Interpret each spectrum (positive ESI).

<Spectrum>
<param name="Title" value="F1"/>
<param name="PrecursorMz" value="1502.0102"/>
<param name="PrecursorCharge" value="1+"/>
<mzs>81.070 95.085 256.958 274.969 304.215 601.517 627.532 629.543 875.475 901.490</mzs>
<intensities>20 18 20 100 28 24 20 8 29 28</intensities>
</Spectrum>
A weak lead: CL 74:7, C83H148O17P2, [M+Na]+. This ion alone may not settle the call. Retention 581 s. Collision energy 30.
Assigned peaks: 81.070 C6H9+ | 95.085 C7H11+ | 256.958 C3H8NaO8P2+ | 274.969 C3H10NaO9P2+

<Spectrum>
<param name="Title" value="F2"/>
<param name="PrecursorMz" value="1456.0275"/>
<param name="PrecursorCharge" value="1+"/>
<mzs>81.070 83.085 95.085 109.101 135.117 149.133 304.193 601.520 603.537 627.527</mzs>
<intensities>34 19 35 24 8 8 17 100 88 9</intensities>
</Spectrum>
Composition C81H149O17P2+; not identified further. Some main peaks are unassigned, so the spectrum may be mixed. Retention 592 s. Collision energy 30.

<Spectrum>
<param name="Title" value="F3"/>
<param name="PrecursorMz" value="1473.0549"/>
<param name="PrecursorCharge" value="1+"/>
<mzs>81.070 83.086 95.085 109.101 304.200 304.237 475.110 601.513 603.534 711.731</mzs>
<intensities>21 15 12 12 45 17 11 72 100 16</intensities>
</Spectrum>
Composition C81H152NO17P2+; not identified further. A better scan would help confirm this. Some main peaks are unassigned, so the spectrum may be mixed. Retention 592 s. Collision energy 30.

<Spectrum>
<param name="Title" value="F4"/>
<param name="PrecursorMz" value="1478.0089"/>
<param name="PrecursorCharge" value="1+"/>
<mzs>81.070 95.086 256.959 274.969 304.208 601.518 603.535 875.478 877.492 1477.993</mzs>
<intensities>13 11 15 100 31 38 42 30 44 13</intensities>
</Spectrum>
Best ion formula, uncertain: C81H148NaO17P2+. Retention 592 s. Collision energy 30.
Assigned peaks: 81.070 C6H9+ | 95.086 C7H11+ | 256.959 C3H8NaO8P2+ | 274.969 C3H10NaO9P2+ | 1477.993 C81H148NaO17P2+ precursor

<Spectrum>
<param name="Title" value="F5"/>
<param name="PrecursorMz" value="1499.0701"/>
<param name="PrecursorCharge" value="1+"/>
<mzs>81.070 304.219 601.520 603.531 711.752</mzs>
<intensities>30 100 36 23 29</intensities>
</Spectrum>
Best ion formula, uncertain: C83H154NO17P2+. Retention 594 s. Collision energy 30.
Assigned peaks: 81.070 C6H9+

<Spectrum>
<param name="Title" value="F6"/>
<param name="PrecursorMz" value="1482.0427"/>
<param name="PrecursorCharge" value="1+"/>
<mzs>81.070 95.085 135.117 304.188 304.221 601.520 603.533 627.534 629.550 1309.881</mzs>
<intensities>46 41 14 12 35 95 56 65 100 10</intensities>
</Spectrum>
Best ion formula, uncertain: C83H151O17P2+. Some main peaks are unassigned, so the spectrum may be mixed. Retention 594 s. Collision energy 30.

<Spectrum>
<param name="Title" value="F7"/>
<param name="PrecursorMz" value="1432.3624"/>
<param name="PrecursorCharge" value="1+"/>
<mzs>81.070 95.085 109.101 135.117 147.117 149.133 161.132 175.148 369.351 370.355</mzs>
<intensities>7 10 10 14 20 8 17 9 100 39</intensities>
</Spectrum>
Low-mass fragments fit 161.132 C12H17+, 149.133 C11H17+, 147.117 C11H15+, 135.117 C10H15+, 109.101 C8H13+, 95.085 C7H11+, 81.070 C6H9+. Formula: undetermined. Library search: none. Retention 694 s. Collision energy 30.

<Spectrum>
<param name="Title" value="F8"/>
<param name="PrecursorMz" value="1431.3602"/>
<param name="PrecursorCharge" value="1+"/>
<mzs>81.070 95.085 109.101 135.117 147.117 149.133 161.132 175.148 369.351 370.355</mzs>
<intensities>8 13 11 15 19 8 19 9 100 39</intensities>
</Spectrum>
Low-mass fragments fit 161.132 C12H17+, 149.133 C11H17+, 147.117 C11H15+, 135.117 C10H15+, 109.101 C8H13+, 95.085 C7H11+, 81.070 C6H9+. Formula: undetermined. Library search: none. Retention 696 s. Collision energy 30.

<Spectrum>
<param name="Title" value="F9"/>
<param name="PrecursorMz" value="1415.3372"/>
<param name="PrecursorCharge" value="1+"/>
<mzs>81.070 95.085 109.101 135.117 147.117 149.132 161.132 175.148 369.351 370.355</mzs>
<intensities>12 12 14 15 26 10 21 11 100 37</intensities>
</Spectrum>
Low-mass fragments fit 161.132 C12H17+, 149.132 C11H17+, 147.117 C11H15+, 135.117 C10H15+, 109.101 C8H13+, 95.085 C7H11+, 81.070 C6H9+. Formula: undetermined. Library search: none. Retention 697 s. Collision energy 30.

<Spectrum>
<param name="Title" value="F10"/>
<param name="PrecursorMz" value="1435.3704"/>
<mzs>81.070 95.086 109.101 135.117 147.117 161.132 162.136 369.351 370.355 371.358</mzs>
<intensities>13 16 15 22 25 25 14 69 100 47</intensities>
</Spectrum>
Low-mass fragments fit 161.132 C12H17+, 147.117 C11H15+, 135.117 C10H15+, 109.101 C8H13+, 95.086 C7H11+, 81.070 C6H9+. Formula: undetermined. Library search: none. Retention 697 s. Collision energy 30.

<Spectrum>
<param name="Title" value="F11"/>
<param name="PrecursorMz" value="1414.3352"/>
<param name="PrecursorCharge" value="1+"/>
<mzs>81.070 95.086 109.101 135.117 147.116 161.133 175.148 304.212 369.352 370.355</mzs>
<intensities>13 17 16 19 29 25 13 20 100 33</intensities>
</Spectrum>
Low-mass fragments fit 161.133 C12H17+, 147.116 C11H15+, 135.117 C10H15+, 109.101 C8H13+, 95.086 C7H11+, 81.070 C6H9+. Formula: undetermined. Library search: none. Retention 699 s. Collision energy 30.

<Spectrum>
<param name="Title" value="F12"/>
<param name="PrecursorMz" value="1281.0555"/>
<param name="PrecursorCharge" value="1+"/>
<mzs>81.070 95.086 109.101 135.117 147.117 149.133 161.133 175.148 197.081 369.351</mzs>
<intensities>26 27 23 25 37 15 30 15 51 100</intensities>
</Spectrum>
Low-mass fragments fit 161.133 C12H17+, 149.133 C11H17+, 147.117 C11H15+, 135.117 C10H15+, 109.101 C8H13+, 95.086 C7H11+, 81.070 C6H9+. Formula: undetermined. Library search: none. Retention 722 s. Collision energy 30.

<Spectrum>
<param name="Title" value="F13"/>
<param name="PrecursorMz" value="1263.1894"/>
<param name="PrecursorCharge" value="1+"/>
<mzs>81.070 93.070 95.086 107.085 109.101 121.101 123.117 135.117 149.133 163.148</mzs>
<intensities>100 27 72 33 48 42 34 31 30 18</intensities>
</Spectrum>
Low-mass fragments fit 163.148 C12H19+, 149.133 C11H17+, 135.117 C10H15+, 123.117 C9H15+, 121.101 C9H13+, 109.101 C8H13+, 107.085 C8H11+, 95.086 C7H11+, 93.070 C7H9+, 81.070 C6H9+. Formula: undetermined. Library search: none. Retention 728 s. Collision energy 30.

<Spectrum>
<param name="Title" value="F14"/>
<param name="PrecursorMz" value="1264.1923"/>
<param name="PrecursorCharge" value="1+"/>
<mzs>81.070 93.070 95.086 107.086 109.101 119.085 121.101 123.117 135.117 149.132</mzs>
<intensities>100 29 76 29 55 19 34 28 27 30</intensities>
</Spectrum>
Low-mass fragments fit 149.132 C11H17+, 135.117 C10H15+, 123.117 C9H15+, 121.101 C9H13+, 119.085 C9H11+, 109.101 C8H13+, 107.086 C8H11+, 95.086 C7H11+, 93.070 C7H9+, 81.070 C6H9+. Formula: undetermined. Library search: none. Retention 730 s. Collision energy 30.

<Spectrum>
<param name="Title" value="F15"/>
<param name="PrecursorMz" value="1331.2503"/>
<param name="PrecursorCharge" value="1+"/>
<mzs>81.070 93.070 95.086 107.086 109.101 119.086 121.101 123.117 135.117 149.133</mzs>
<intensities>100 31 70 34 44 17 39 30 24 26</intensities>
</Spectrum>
Low-mass fragments fit 149.133 C11H17+, 135.117 C10H15+, 123.117 C9H15+, 121.101 C9H13+, 119.086 C9H11+, 109.101 C8H13+, 107.086 C8H11+, 95.086 C7H11+, 93.070 C7H9+, 81.070 C6H9+. Formula: undetermined. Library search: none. Retention 732 s. Collision energy 30.

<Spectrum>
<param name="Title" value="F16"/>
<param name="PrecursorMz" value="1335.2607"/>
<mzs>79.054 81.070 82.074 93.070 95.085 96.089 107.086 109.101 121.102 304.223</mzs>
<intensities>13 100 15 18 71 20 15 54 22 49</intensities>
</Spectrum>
Low-mass fragments fit 121.102 C9H13+, 109.101 C8H13+, 107.086 C8H11+, 95.085 C7H11+, 93.070 C7H9+, 81.070 C6H9+, 79.054 C6H7+. Formula: undetermined. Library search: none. Retention 733 s. Collision energy 30.

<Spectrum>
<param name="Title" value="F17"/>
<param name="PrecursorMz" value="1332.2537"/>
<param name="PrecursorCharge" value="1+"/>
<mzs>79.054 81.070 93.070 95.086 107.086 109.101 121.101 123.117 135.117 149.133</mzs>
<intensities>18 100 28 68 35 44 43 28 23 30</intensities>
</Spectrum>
Low-mass fragments fit 149.133 C11H17+, 135.117 C10H15+, 123.117 C9H15+, 121.101 C9H13+, 109.101 C8H13+, 107.086 C8H11+, 95.086 C7H11+, 93.070 C7H9+, 81.070 C6H9+, 79.054 C6H7+. Formula: undetermined. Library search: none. Retention 734 s. Collision energy 30.

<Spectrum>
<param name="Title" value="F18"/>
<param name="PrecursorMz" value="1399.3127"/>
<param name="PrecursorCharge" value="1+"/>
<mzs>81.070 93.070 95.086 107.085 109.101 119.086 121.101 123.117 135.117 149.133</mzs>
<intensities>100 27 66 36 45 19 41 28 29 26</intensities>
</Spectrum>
Low-mass fragments fit 149.133 C11H17+, 135.117 C10H15+, 123.117 C9H15+, 121.101 C9H13+, 119.086 C9H11+, 109.101 C8H13+, 107.085 C8H11+, 95.086 C7H11+, 93.070 C7H9+, 81.070 C6H9+. Formula: undetermined. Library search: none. Retention 735 s. Collision energy 30.

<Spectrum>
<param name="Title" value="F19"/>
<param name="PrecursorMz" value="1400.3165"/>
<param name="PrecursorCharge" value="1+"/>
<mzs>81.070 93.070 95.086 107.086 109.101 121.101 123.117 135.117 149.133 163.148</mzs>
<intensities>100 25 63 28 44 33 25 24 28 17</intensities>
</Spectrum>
Low-mass fragments fit 163.148 C12H19+, 149.133 C11H17+, 135.117 C10H15+, 123.117 C9H15+, 121.101 C9H13+, 109.101 C8H13+, 107.086 C8H11+, 95.086 C7H11+, 93.070 C7H9+, 81.070 C6H9+. Formula: undetermined. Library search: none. Retention 737 s. Collision energy 30.

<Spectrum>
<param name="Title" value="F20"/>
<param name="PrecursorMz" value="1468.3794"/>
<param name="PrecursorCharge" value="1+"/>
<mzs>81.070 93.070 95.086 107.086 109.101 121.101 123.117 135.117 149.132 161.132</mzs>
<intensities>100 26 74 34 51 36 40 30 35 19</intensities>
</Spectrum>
Low-mass fragments fit 161.132 C12H17+, 149.132 C11H17+, 135.117 C10H15+, 123.117 C9H15+, 121.101 C9H13+, 109.101 C8H13+, 107.086 C8H11+, 95.086 C7H11+, 93.070 C7H9+, 81.070 C6H9+. Formula: undetermined. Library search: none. Retention 738 s. Collision energy 30.

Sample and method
Organism: Homo sapiens
Acquired on: Thermo Q Exactive HF hybrid Orbitrap
Method: reversed phase C18, positive mode
Mass range: highmz
Time: 12 days
Treatment: fatty acid supplementation
Material: iPSC-derived cardiomyocytes
Genotype: wild type
Title: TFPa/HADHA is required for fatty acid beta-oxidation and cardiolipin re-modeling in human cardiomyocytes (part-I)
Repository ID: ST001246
